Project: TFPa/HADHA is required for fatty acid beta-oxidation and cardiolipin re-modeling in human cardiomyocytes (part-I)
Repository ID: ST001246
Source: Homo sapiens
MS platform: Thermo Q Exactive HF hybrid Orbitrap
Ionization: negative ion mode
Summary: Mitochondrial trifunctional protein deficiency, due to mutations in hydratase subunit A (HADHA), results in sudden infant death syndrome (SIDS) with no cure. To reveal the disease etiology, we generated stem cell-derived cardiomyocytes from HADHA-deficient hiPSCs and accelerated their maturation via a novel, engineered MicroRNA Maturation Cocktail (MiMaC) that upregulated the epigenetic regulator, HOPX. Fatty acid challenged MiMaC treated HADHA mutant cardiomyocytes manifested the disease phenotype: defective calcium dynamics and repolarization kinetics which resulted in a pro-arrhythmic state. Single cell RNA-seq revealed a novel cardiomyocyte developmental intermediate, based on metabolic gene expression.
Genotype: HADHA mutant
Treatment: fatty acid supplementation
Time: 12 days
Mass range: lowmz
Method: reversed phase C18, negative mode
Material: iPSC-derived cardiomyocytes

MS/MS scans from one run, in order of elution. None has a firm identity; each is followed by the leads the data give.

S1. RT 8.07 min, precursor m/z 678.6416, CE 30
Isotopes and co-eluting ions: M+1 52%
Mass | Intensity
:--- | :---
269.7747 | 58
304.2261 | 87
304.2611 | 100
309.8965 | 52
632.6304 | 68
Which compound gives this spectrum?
Tentative composition C43H84NO4-.

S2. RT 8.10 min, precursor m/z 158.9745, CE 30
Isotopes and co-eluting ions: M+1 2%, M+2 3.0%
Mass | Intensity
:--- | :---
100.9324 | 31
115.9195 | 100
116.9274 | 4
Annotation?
Likely inorganic or metal-containing ion. Confidence 0.80.

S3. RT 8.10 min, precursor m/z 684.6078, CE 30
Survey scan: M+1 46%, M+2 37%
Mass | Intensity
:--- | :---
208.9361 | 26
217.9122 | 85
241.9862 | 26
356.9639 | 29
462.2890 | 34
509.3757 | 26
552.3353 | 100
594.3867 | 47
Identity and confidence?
The ion is C42H83ClNO3-. Another ion of the same compound would help confirm this. Some main peaks are unassigned, so the spectrum may be mixed.

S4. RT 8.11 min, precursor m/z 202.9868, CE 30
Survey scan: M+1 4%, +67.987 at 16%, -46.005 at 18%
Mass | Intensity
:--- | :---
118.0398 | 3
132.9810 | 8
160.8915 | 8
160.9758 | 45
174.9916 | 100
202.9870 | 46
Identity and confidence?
Neutral losses: CO to 174.9916, C2H2O to 160.9758. Candidate ion formulas, none certain: C5H4N2O5P- (score 0.53, explains 67%). If C5H4N2O5P-: peaks explained: 174.9916 C4H4N2O4P-, 160.9758 C3H2N2O4P-, 132.9810 C2H2N2O3P-.

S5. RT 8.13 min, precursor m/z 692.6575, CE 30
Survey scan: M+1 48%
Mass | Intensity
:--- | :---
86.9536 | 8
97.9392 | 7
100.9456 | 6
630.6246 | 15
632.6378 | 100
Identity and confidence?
Tentative composition C44H86NO4-.

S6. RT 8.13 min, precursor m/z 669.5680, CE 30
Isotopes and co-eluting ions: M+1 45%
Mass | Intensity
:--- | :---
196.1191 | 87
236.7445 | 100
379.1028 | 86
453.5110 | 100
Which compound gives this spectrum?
Tentative composition C40H77O7-. Some main peaks are unassigned, so the spectrum may be mixed.

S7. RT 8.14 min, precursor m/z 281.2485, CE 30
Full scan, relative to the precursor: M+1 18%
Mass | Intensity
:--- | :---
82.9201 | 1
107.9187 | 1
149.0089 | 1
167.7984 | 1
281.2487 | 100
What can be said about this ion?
Tentative composition C18H33O2-. Possibly formed in the source.

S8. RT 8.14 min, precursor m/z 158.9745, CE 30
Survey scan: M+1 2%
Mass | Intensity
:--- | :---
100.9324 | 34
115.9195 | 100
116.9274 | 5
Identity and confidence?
Likely inorganic or metal-containing ion. Confidence 0.80.

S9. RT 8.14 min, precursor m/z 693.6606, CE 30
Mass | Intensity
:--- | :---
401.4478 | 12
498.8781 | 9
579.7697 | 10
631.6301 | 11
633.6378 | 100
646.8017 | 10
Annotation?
Tentative composition C44H86NO4-. What was isolated is the M+1 isotope of that ion.

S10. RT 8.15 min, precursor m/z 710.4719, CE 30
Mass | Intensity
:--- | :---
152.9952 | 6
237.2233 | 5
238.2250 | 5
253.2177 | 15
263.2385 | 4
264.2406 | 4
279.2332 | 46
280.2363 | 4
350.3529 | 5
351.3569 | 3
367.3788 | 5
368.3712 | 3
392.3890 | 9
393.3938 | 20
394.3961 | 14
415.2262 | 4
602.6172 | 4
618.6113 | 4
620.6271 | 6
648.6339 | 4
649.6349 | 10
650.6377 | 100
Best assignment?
Likely multiply charged ion. Another ion of the same compound would help confirm this. Confidence 0.90. The spectrum may be mixed.

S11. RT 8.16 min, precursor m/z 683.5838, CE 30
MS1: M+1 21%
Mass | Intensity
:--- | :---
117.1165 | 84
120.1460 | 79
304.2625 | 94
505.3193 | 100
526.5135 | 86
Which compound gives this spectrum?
Tentative composition C41H79O7-.

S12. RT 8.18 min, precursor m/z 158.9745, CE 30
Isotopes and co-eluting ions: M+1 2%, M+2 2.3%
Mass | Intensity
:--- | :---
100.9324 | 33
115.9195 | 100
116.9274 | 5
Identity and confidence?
Likely inorganic or metal-containing ion. Confidence 0.80.

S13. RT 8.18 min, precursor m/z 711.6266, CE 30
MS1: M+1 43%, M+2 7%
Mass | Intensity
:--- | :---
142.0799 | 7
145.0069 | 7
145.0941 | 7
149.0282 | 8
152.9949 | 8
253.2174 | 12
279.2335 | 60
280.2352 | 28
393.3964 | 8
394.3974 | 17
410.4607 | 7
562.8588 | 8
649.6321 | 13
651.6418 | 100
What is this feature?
Candidate ion formulas, none certain: C42H83N2O6- (score 0.62, explains 48%). Top candidate: [M+CH3COO]- of C40H80N2O4. If C42H83N2O6-: assigned ions: 279.2335 C18H31O2-, 253.2174 C16H29O2-.

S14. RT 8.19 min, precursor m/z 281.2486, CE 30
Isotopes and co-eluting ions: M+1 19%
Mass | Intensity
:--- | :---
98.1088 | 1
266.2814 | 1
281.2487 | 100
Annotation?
Tentative composition C18H33O2-. Possibly formed in the source.

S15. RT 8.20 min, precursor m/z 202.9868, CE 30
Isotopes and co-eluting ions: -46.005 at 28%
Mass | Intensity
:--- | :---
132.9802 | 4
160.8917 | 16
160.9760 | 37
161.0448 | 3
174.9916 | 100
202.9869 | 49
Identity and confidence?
Neutral losses: CO to 174.9916, C2H2O to 160.9760. Candidate ion formulas, none certain: C6H4ClN2O4- (score 0.47, explains 68%).

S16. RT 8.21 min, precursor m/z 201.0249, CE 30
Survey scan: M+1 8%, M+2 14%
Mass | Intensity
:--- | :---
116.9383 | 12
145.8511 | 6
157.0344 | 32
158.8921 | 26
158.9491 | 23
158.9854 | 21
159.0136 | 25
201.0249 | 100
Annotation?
Likely inorganic or metal-containing ion. Confidence 0.80.

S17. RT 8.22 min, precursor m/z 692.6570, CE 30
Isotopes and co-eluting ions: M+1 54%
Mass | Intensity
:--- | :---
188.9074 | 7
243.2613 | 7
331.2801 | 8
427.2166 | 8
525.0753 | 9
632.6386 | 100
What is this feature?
Tentative composition C44H86NO4-. A better scan would help confirm this.

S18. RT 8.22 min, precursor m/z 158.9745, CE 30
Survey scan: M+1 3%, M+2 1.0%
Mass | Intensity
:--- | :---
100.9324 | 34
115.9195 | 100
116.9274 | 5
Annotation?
Likely inorganic or metal-containing ion. Confidence 0.80.

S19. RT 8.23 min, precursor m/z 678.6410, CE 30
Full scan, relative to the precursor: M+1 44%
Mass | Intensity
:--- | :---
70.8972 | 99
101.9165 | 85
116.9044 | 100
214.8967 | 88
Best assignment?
Tentative composition C43H84NO4-. A better scan would help confirm this. Some main peaks are unassigned, so the spectrum may be mixed.

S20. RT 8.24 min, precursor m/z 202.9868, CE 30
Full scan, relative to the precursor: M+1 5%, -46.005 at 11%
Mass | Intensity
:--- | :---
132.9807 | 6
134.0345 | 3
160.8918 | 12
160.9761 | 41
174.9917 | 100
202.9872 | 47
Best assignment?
Neutral losses: CO to 174.9917, C2H2O to 160.9761. Candidate ion formulas, none certain: C5H4N2O5P- (score 0.51, explains 75%). If C5H4N2O5P-: main product ions: 174.9917 C4H4N2O4P-, 160.9761 C3H2N2O4P-, 132.9807 C2H2N2O3P-.

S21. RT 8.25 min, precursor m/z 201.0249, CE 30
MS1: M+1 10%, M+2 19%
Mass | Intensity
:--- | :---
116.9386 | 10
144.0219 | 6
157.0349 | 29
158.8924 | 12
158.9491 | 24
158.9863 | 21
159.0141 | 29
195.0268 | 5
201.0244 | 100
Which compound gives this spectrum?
Likely inorganic or metal-containing ion. Confidence 0.80.

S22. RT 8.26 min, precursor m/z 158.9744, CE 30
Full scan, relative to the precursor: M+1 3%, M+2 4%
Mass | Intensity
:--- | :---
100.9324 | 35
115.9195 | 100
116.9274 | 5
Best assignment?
Likely inorganic or metal-containing ion. Confidence 0.80.
